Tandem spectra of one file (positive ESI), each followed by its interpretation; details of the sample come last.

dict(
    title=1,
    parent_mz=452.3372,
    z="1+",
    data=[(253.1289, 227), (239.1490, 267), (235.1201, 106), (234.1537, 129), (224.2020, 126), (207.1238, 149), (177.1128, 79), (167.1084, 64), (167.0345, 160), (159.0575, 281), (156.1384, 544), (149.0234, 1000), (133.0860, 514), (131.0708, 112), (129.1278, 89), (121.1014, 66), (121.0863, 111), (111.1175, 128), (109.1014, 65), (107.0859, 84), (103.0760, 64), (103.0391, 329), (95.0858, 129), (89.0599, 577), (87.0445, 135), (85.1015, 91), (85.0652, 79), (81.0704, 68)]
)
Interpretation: Composition C26H46NO5+; not identified further. A better scan would help confirm this. RT = 11.0 min.
Peak formulas, by exact mass: m/z 81.0704 C6H9+; m/z 85.0652 C5H9O+; m/z 85.1015 C6H13+; m/z 87.0445 C4H7O2+; m/z 95.0858 C7H11+; m/z 103.0391 C4H7O3+; m/z 103.0760 C5H11O2+; m/z 107.0859 C8H11+; m/z 109.1014 C8H13+; m/z 111.1175 C8H15+; m/z 121.0863 C5H13O3+; m/z 121.1014 C9H13+; m/z 129.1278 C8H17O+; m/z 131.0708 C6H11O3+; m/z 149.0234 C8H5O3+; m/z 156.1384 C9H18NO+; m/z 167.0345 C8H7O4+; m/z 207.1238 C9H19O5+; m/z 224.2020 C14H26NO+; m/z 235.1201 C13H17NO3+•

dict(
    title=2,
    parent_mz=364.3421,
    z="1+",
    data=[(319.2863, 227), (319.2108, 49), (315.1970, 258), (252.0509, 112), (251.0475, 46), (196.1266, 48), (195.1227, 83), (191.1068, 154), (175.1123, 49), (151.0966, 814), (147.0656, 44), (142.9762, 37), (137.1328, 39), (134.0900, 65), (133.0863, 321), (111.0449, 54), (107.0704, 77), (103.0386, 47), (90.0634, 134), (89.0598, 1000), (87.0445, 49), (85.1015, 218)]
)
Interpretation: Tentatively 2-[2-(2-tetradecoxyethoxy)ethoxy]ethanol, CCCCCCCCCCCCCCOCCOCCOCCO or a related isomer (C20H42O4, [M+NH4]+). Class: Organooxygen compounds. RT = 11.0 min.
Candidates for C20H42O4 [M+NH4]+, with the chance of each: 0.56 2-[2-(2-tetradecoxyethoxy)ethoxy]ethanol, CCCCCCCCCCCCCCOCCOCCOCCO; 0.44 other
Peak formulas, by exact mass: m/z 85.1015 C6H13+; m/z 87.0445 C4H7O2+; m/z 103.0386 C4H7O3+; m/z 107.0704 C4H11O3+; m/z 151.0966 C6H15O4+

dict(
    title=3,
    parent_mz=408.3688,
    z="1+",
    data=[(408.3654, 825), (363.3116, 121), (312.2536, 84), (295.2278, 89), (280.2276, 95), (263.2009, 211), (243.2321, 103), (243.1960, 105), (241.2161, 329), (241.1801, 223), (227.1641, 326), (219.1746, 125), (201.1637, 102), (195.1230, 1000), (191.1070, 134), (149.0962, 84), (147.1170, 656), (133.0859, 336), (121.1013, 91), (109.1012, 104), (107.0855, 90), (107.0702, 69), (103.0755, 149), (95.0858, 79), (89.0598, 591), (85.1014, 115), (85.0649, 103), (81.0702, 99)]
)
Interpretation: Losses from the precursor: C2H7N to 363.3116. Small ions: 149.0962 C10H13O+, 147.1170 C11H15+, 133.0859 C6H13O3+, 121.1013 C9H13+, 109.1012 C8H13+, 107.0855 C8H11+, 107.0702 C4H11O3+, 103.0755 C5H11O2+, 95.0858 C7H11+, 89.0598 C4H9O2+, 85.1014 C6H13+, 85.0649 C5H9O+, 81.0702 C6H9+. RT = 10.9 min

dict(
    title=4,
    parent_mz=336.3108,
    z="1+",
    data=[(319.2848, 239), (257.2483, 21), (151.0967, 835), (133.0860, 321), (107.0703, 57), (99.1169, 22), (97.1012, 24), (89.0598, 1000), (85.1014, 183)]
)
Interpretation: [M+NH4]+ of C18H38O4; probably Triethylene Glycol Monododecyl Ether, CCCCCCCCCCCCOCCOCCOCCO or a near isomer. Class: Organooxygen compounds. RT = 11.0 min.
Candidates for C18H38O4 [M+NH4]+, with the chance of each: 0.72 Triethylene Glycol Monododecyl Ether, CCCCCCCCCCCCOCCOCCOCCO; 0.06 2-[2-[2-(10-methylundecoxy)ethoxy]ethoxy]ethanol, CC(C)CCCCCCCCCOCCOCCOCCO; 0.05 2-[2-[2-(3-methylundecoxy)ethoxy]ethoxy]ethanol, CCCCCCCCC(C)CCOCCOCCOCCO; 0.04 2-[2-[2-(9-methylundecoxy)ethoxy]ethoxy]ethanol, CCC(C)CCCCCCCCOCCOCCOCCO; 0.03 2-[2-[2-(5-methylundecoxy)ethoxy]ethoxy]ethanol, CCCCCCC(C)CCCCOCCOCCOCCO; 0.10 other
Peak formulas, by exact mass: m/z 85.1014 C6H13+; m/z 107.0703 C4H11O3+; m/z 151.0967 C6H15O4+ (C12H27N lost); m/z 319.2848 C18H39O4+ (NH3 lost)

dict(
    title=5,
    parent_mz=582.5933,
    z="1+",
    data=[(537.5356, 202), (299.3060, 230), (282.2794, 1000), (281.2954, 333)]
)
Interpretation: Likely formula C36H72N2O2 ([M+NH4]+, ion C36H76N3O2+). RT = 11.0 min.
Candidates for C36H72N2O2 [M+NH4]+, with the chance of each: 0.62 N-[2-(hexadecanoylamino)ethyl]octadecanamide, CCCCCCCCCCCCCCCCCC(=O)NCCNC(=O)CCCCCCCCCCCCCCC; 0.38 other
Peak formulas, by exact mass: m/z 281.2954 C18H37N2+; m/z 282.2794 C18H36NO+; m/z 299.3060 C18H39N2O+; m/z 537.5356 C34H69N2O2+ (C2H7N lost)

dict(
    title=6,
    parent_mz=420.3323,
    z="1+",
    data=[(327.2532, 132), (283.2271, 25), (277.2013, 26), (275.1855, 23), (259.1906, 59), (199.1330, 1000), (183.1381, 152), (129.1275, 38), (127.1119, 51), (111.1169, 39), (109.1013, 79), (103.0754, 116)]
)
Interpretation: Tentatively Bis(2-butoxyethyl) decanedioate, CCCCOCCOC(=O)CCCCCCCCC(=O)OCCOCCCC or a related isomer (C22H42O6, [M+NH4]+). RT = 11.1 min.
Peak formulas, by exact mass: m/z 103.0754 C5H11O2+; m/z 109.1013 C8H13+; m/z 127.1119 C8H15O+; m/z 183.1381 C11H19O2+; m/z 199.1330 C11H19O3+; m/z 259.1906 C14H27O4+ (C8H19NO2 lost); m/z 327.2532 C19H35O4+ (C3H11NO2 lost)

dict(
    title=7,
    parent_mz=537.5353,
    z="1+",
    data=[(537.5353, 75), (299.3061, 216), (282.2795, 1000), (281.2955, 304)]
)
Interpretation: [M+H]+ of C34H68N2O2; probably N-[2-(hexadecanoylamino)ethyl]hexadecanamide, CCCCCCCCCCCCCCCC(=O)NCCNC(=O)CCCCCCCCCCCCCCC or a near isomer. Class: Fatty Acyls. RT = 11.0 min.
Candidates for C34H68N2O2 [M+H]+, with the chance of each: 0.73 N-[2-(hexadecanoylamino)ethyl]hexadecanamide, CCCCCCCCCCCCCCCC(=O)NCCNC(=O)CCCCCCCCCCCCCCC; 0.04 2-hexyl-N-[2-(2-hexyldecanoylamino)ethyl]decanamide, CCCCCCCCC(CCCCCC)C(=O)NCCNC(=O)C(CCCCCC)CCCCCCCC; 0.23 other
Peak formulas, by exact mass: m/z 281.2955 C18H37N2+; m/z 282.2795 C18H36NO+; m/z 299.3061 C18H39N2O+; m/z 537.5353 C34H69N2O2+ precursor

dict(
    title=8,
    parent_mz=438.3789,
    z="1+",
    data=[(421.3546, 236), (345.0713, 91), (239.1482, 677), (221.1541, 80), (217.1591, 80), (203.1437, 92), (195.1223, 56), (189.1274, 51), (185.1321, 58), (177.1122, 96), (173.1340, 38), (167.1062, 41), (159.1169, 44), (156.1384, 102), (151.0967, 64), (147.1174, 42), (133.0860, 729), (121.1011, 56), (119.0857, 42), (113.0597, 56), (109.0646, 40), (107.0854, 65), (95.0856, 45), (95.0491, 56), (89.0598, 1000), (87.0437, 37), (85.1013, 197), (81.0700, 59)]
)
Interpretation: Likely formula C23H48O6 ([M+NH4]+, ion C23H52NO6+). Class: Organooxygen compounds. RT = 11.0 min.
Candidates for C23H48O6 [M+NH4]+, with the chance of each: 0.35 2-[2-[2-[2-(2-tridecoxyethoxy)ethoxy]ethoxy]ethoxy]ethanol, CCCCCCCCCCCCCOCCOCCOCCOCCOCCO; 0.65 other
Peak formulas, by exact mass: m/z 81.0700 C6H9+; m/z 85.1013 C6H13+; m/z 95.0491 C6H7O+; m/z 95.0856 C7H11+; m/z 107.0854 C8H11+; m/z 113.0597 C6H9O2+; m/z 119.0857 C9H11+; m/z 121.1011 C9H13+; m/z 147.1174 C11H15+; m/z 151.0967 C6H15O4+; m/z 156.1384 C9H18NO+; m/z 159.1169 C12H15+; m/z 167.1062 C10H15O2+; m/z 185.1321 C14H17+; m/z 189.1274 C13H17O+; m/z 195.1223 C8H19O5+; m/z 203.1437 C14H19O+; m/z 217.1591 C15H21O+; m/z 221.1541 C14H21O2+

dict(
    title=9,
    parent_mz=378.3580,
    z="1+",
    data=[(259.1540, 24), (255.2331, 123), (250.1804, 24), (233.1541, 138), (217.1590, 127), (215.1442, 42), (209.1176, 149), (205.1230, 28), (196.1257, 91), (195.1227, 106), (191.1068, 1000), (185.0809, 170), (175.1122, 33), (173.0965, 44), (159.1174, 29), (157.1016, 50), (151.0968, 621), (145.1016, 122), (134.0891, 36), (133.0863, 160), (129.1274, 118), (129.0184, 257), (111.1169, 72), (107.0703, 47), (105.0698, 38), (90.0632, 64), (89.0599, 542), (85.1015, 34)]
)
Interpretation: Ion formula probably C21H48NO4+. RT = 11.1 min

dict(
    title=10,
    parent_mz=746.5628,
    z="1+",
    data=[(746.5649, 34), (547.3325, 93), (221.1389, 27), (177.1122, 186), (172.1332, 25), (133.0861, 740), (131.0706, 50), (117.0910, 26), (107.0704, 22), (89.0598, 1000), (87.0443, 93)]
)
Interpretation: Ion formula probably C37H80NO13+. Class: Organooxygen compounds. RT = 11.0 min.
Candidates for C37H76O13 [M+NH4]+, with the chance of each: 0.16 CCCCCCCCCCCCCOCCOCCOCCOCCOCCOCCOCCOCCOCCOCCOCCOCCO; 0.06 CCCCCCCCCCCC(C)OCCOCCOCCOCCOCCOCCOCCOCCOCCOCCOCCOCCO (in silico); 0.78 other
Peak formulas, by exact mass: m/z 87.0443 C4H7O2+; m/z 89.0598 C4H9O2+; m/z 131.0706 C6H11O3+; m/z 133.0861 C6H13O3+; m/z 177.1122 C8H17O4+; m/z 547.3325 C24H51O13+ (C13H29N lost); m/z 746.5649 C37H80NO13+ precursor

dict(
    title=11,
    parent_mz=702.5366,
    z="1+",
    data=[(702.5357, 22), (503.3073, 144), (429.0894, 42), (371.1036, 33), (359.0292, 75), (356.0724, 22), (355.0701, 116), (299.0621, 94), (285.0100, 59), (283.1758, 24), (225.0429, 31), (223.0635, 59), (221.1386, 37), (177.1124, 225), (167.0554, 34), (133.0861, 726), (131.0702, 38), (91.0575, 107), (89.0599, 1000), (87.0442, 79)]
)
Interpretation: Ion formula probably C35H76NO12+. RT = 11.1 min.
Candidates for C35H72O12 [M+NH4]+, with the chance of each: 0.41 CCCCCCCCCCCCCOCCOCCOCCOCCOCCOCCOCCOCCOCCOCCOCCO; 0.59 other
Peak formulas, by exact mass: m/z 87.0442 C4H7O2+; m/z 89.0599 C4H9O2+; m/z 133.0861 C6H13O3+; m/z 177.1124 C8H17O4+; m/z 503.3073 C22H47O12+ (C13H29N lost); m/z 702.5357 C35H76NO12+ precursor

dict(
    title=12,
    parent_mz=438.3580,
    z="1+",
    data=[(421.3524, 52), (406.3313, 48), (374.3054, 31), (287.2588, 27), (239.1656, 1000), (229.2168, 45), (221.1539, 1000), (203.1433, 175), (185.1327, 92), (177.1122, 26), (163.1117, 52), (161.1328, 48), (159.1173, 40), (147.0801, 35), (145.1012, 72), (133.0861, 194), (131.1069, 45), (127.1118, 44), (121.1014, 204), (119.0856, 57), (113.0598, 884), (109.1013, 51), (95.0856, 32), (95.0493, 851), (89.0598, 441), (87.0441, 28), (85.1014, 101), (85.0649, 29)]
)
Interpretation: Ion formula probably C26H48NO4+. RT = 11.1 min.
Peak formulas, by exact mass: m/z 85.1014 C6H13+; m/z 95.0493 C6H7O+; m/z 109.1013 C8H13+; m/z 113.0598 C6H9O2+; m/z 119.0856 C9H11+; m/z 121.1014 C9H13+; m/z 127.1118 C8H15O+; m/z 131.1069 C7H15O2+; m/z 145.1012 C11H13+; m/z 161.1328 C12H17+; m/z 163.1117 C11H15O+; m/z 185.1327 C14H17+; m/z 203.1433 C14H19O+; m/z 221.1539 C14H21O2+; m/z 229.2168 C14H29O2+; m/z 406.3313 C25H44NO3+ (CH4O lost)

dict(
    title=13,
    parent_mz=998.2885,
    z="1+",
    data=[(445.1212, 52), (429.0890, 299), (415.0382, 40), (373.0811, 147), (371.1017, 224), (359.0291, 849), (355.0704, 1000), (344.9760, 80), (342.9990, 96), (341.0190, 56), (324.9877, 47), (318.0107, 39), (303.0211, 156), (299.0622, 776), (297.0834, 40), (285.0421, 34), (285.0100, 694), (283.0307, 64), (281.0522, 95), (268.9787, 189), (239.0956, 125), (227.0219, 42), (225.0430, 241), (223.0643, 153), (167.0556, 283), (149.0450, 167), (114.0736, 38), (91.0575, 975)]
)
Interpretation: Likely siloxane background ion. RT = 11.1 min

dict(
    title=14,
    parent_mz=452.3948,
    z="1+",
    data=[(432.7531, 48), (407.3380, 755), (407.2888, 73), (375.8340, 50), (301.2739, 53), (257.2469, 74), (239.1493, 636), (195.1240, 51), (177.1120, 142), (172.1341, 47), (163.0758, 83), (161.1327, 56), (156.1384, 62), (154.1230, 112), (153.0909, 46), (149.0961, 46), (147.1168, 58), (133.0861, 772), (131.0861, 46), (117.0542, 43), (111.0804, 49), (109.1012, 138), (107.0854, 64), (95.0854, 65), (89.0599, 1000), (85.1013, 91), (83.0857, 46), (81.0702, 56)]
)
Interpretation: Tentatively CCCCCCCCCCCCCCOCCOCCOCCOCCOCCO or a related isomer (C24H50O6, [M+NH4]+). Class: Organooxygen compounds. RT = 11.0 min.
Candidates for C24H50O6 [M+NH4]+, with the chance of each: 0.27 CCCCCCCCCCCCCCOCCOCCOCCOCCOCCO; 0.73 other
Peak formulas, by exact mass: m/z 81.0702 C6H9+; m/z 83.0857 C6H11+; m/z 85.1013 C6H13+; m/z 95.0854 C7H11+; m/z 107.0854 C8H11+; m/z 109.1012 C8H13+; m/z 111.0804 C7H11O+; m/z 117.0542 C5H9O3+; m/z 131.0861 C10H11+; m/z 147.1168 C11H15+; m/z 149.0961 C10H13O+; m/z 153.0909 C9H13O2+; m/z 154.1230 C9H16NO+; m/z 156.1384 C9H18NO+; m/z 161.1327 C12H17+; m/z 172.1341 C9H18NO2+; m/z 239.1493 C10H23O6+; m/z 407.3380 C22H47O6+ (C2H7N lost)

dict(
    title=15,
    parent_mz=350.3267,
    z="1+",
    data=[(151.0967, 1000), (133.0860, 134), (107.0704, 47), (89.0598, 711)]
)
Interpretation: Tentatively 2-[2-(2-tridecoxyethoxy)ethoxy]ethanol, CCCCCCCCCCCCCOCCOCCOCCO or a related isomer (C19H40O4, [M+NH4]+). Class: Organooxygen compounds. RT = 11.1 min.
Candidates for C19H40O4 [M+NH4]+, with the chance of each: 0.50 2-[2-(2-tridecoxyethoxy)ethoxy]ethanol, CCCCCCCCCCCCCOCCOCCOCCO; 0.09 2-[2-(2-tridecan-2-yloxyethoxy)ethoxy]ethanol, CCCCCCCCCCCC(C)OCCOCCOCCO; 0.41 other
Peak formulas, by exact mass: m/z 107.0704 C4H11O3+; m/z 151.0967 C6H15O4+ (C13H29N lost)

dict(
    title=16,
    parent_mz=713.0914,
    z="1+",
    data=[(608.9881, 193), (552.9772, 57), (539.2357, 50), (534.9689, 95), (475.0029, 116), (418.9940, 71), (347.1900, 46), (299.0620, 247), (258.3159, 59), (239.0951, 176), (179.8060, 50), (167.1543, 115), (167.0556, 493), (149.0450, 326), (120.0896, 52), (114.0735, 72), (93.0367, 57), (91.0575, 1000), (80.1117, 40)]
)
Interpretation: Likely siloxane background ion. RT = 11.2 min

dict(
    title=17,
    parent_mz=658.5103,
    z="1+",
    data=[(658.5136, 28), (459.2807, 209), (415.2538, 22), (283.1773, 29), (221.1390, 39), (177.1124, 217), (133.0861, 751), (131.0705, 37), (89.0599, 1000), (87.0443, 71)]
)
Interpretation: Likely formula C33H68O11 ([M+NH4]+, ion C33H72NO11+). Class: Organooxygen compounds. RT = 11.1 min.
Candidates for C33H68O11 [M+NH4]+, with the chance of each: 0.23 C13-Alcohol-10-ethoxylate, CCCCCCCCCCCCCOCCOCCOCCOCCOCCOCCOCCOCCOCCOCCO; 0.20 CCCCCCCCCCCC(C)OCCOCCOCCOCCOCCOCCOCCOCCOCCOCCO; 0.05 CC(C)CCCCCCCCCCOCCOCCOCCOCCOCCOCCOCCOCCOCCOCCO; 0.52 other
Peak formulas, by exact mass: m/z 87.0443 C4H7O2+; m/z 89.0599 C4H9O2+; m/z 133.0861 C6H13O3+; m/z 177.1124 C8H17O4+; m/z 459.2807 C20H43O11+ (C13H29N lost); m/z 658.5136 C33H72NO11+ precursor

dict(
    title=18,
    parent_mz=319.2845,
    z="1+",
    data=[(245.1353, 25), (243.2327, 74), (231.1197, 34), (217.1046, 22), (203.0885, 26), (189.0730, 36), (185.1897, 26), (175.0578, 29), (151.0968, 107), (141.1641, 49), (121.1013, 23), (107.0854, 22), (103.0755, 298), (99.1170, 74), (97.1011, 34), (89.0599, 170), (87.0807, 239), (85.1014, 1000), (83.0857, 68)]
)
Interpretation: Tentatively Triethylene Glycol Monododecyl Ether, CCCCCCCCCCCCOCCOCCOCCO or a related isomer (C18H38O4, [M+H]+). Class: Organooxygen compounds. RT = 10.9 min.
Peak formulas, by exact mass: m/z 83.0857 C6H11+; m/z 85.1014 C6H13+; m/z 87.0807 C5H11O+; m/z 99.1170 C7H15+; m/z 103.0755 C5H11O2+; m/z 141.1641 C10H21+ (C8H18O4 lost); m/z 151.0968 C6H15O4+ (C12H24 lost); m/z 243.2327 C15H31O2+ (C3H8O2 lost)

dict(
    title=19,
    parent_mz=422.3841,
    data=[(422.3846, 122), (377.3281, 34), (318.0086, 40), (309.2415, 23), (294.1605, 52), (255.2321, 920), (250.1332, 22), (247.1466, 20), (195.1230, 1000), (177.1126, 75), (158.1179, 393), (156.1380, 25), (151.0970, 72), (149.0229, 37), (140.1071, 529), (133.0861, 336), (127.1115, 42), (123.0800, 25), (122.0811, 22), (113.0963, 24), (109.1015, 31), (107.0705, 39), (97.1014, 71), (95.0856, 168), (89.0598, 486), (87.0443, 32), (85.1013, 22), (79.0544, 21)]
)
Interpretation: Ion formula probably C23H52NO5+. RT = 11.1 min.
Peak formulas, by exact mass: m/z 95.0856 C7H11+; m/z 97.1014 C7H13+; m/z 127.1115 C8H15O+; m/z 151.0970 C6H15O4+; m/z 158.1179 C8H16NO2+; m/z 195.1230 C8H19O5+; m/z 422.3846 C23H52NO5+ precursor

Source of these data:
Source given for the study: environmental samples
Mass spectrometer: Q Exactive
Study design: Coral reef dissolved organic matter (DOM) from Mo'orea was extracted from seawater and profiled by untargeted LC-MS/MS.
Material: seawater DOM (PPL extract)
Setting: coral reef, Mo'orea
Method: Q Exactive LC-MS/MS, PPL extract
Title: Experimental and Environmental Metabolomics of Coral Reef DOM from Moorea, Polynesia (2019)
